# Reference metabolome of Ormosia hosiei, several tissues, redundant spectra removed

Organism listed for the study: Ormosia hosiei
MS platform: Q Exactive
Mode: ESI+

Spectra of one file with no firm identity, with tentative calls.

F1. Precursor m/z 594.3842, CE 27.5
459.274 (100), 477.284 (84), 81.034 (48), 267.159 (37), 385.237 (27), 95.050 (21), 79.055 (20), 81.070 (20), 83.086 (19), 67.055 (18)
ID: Small ions: 95.050 C6H7O+, 83.086 C6H11+, 81.070 C6H9+, 81.034 C5H5O+, 79.055 C6H7+. Formula: undetermined. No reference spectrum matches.

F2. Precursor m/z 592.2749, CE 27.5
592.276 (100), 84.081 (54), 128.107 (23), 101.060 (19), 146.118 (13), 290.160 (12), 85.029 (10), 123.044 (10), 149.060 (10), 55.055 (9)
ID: Candidate ion formulas, none certain: C30H42NO11+ (91% of fragment height). Assuming C30H42NO11+: fragment formulas: 290.160 C13H24NO6+, 149.060 C9H9O2+, 123.044 C7H7O2+, 101.060 C5H9O2+, 85.029 C4H5O2+, 55.055 C4H7+. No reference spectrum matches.

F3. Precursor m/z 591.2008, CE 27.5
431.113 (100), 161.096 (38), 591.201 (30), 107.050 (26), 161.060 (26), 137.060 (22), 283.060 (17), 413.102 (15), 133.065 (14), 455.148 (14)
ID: Candidate ion formulas, none certain: C36H31O8+ (96% of fragment height). The first would be C36H30O8 as [M+H]+. Assuming C36H31O8+: main product ions: 455.148 C28H23O6+, 431.113 C25H19O7+, 413.102 C25H17O6+, 283.060 C16H11O5+, 161.096 C11H13O+, 161.060 C10H9O2+, 137.060 C8H9O2+, 133.065 C9H9O+, 107.050 C7H7O+. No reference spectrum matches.

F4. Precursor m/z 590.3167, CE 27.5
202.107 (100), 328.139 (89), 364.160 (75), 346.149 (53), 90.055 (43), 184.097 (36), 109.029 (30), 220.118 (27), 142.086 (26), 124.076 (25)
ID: Ion C28H48NO12+, likely [M+H]+ of C28H47NO12; structure open. Confidence 0.72.
Annotated peaks: 90.055 C3H8NO2+; 109.029 C6H5O2+; 124.076 C7H10NO+; 142.086 C7H12NO2+; 184.097 C9H14NO3+; 202.107 C9H16NO4+; 220.118 C9H18NO5+; 328.139 C15H22NO7+; 346.149 C15H24NO8+; 364.160 C15H26NO9+

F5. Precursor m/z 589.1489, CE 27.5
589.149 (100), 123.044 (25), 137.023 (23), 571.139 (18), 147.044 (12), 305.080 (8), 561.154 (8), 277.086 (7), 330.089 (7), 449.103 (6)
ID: Tentative composition C35H25O9+. Confidence 0.83.
Annotated peaks: 123.044 C7H7O2+; 137.023 C7H5O3+; 147.044 C9H7O2+; 277.086 C18H13O3+; 305.080 C19H13O4+; 330.089 C21H14O4+•; 449.103 C28H17O6+; 561.154 C34H25O8+; 571.139 C35H23O8+; 589.149 C35H25O9+ (precursor)

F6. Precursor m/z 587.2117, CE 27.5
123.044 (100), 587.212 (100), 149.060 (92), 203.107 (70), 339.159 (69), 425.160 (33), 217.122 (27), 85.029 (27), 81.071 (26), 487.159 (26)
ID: Tentative composition C30H35O12+. Confidence 0.83.
Annotated peaks: 81.071 C6H9+; 85.029 C4H5O2+; 123.044 C7H7O2+; 149.060 C9H9O2+; 203.107 C13H15O2+; 217.122 C14H17O2+; 339.159 C21H23O4+; 425.160 C24H25O7+; 487.159 C25H27O10+; 587.212 C30H35O12+ (precursor)

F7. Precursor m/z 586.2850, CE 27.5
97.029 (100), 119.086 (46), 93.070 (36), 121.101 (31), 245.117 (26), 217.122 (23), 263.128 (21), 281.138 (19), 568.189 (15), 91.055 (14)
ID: Tentative composition C28H44NO12+. Confidence 0.76.
Annotated peaks: 91.055 C7H7+; 93.070 C7H9+; 97.029 C5H5O2+; 119.086 C9H11+; 121.101 C9H13+; 217.122 C14H17O2+; 245.117 C15H17O3+; 263.128 C15H19O4+; 281.138 C15H21O5+

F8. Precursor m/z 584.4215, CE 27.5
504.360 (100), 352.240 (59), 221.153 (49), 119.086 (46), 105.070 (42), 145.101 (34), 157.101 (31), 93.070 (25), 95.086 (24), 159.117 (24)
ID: Small ions: 159.117 C12H15+, 157.101 C12H13+, 145.101 C11H13+, 119.086 C9H11+, 105.070 C8H9+, 95.086 C7H11+, 93.070 C7H9+. Formula: undetermined. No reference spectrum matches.

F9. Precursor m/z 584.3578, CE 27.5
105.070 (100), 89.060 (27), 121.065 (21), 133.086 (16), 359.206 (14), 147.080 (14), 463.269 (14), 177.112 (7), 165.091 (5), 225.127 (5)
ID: Candidate ion formulas, none certain: C34H50NO7+ (91% of fragment height). Assuming C34H50NO7+: main product ions: 463.269 C26H39O7+, 359.206 C18H31O7+, 225.127 C16H17O+, 165.091 C10H13O2+, 147.080 C10H11O+, 121.065 C8H9O+, 105.070 C8H9+. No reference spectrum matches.

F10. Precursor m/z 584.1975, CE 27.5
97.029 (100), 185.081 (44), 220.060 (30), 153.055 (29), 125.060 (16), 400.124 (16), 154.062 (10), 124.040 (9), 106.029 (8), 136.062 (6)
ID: Ion C26H34NO14+, likely [M+H]+ of C26H33NO14; structure open. Class: Organooxygen compounds. Confidence 0.90.
Annotated peaks: 97.029 C5H5O2+; 106.029 C6H4NO+; 124.040 C6H6NO2+; 125.060 C7H9O2+; 153.055 C8H9O3+; 154.062 C8H10O3+•; 185.081 C9H13O4+; 220.060 C11H10NO4+; 400.124 C17H22NO10+

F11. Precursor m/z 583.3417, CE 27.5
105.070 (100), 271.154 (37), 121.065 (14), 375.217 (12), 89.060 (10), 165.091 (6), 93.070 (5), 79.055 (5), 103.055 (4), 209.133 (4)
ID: Candidate ion formulas, none certain: C38H47O5+ (100% of fragment height). Assuming C38H47O5+: assigned ions: 375.217 C22H31O5+, 271.154 C14H23O5+, 209.133 C16H17+, 165.091 C10H13O2+, 121.065 C8H9O+, 105.070 C8H9+, 103.055 C8H7+, 93.070 C7H9+, 79.055 C6H7+. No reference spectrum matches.

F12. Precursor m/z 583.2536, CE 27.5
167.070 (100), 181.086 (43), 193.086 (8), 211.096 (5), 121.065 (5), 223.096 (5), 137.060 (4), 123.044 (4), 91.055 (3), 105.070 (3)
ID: Tentative composition C32H39O10+. Confidence 0.82.
Annotated peaks: 121.065 C8H9O+; 167.070 C9H11O3+; 181.086 C10H13O3+; 193.086 C11H13O3+; 211.096 C11H15O4+; 223.096 C12H15O4+

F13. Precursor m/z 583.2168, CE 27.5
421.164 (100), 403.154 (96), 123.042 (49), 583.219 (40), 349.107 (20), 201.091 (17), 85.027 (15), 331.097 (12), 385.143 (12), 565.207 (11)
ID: Ion C31H35O11+, likely [M+H]+ of C31H34O11; structure open. Confidence 0.83.
Annotated peaks: 201.091 C13H13O2+; 331.097 C21H15O4+; 349.107 C21H17O5+; 385.143 C25H21O4+; 403.154 C25H23O5+; 421.164 C25H25O6+; 565.207 C31H33O10+; 583.219 C31H35O11+ (precursor)

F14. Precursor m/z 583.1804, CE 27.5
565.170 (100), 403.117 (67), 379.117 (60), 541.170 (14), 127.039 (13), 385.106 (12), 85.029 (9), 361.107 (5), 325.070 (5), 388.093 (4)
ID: Tentative composition C30H31O12+. Confidence 0.71.
Annotated peaks: 85.029 C4H5O2+; 127.039 C6H7O3+; 325.070 C18H13O6+; 361.107 C22H17O5+; 379.117 C22H19O6+; 385.106 C24H17O5+; 403.117 C24H19O6+; 541.170 C28H29O11+; 565.170 C30H29O11+

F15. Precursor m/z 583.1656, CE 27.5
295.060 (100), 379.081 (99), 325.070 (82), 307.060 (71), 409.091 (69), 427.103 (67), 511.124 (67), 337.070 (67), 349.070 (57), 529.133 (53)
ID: Ion C26H31O15+, likely [M+H]+ of C26H30O15; structure open. Confidence 0.80.
Annotated peaks: 295.060 C17H11O5+; 307.060 C18H11O5+; 325.070 C18H13O6+; 511.124 C26H23O11+; 529.133 C26H25O12+
